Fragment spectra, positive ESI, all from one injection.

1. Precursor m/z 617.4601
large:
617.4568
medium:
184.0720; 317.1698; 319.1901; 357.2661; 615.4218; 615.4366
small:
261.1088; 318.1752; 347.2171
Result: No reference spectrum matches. Formula: undetermined. It comes off at 7.5 min.

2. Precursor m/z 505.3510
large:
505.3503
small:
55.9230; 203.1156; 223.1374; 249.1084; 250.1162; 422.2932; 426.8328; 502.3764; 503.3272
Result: Best ion formula, uncertain: C30H49O6+. A better scan would help confirm this. It comes off at 7.6 min.

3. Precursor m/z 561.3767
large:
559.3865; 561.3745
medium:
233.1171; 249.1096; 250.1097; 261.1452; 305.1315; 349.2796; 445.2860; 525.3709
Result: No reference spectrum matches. Formula: undetermined. It comes off at 7.6 min.

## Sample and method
Study organism: Homo sapiens
Instrument: maXis
Study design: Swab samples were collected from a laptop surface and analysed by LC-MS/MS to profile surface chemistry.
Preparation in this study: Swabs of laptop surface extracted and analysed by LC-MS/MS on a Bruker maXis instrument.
Sample: reinjection: yes; setting: laptop surface; material: laptop surface swab
Study: laptop v3
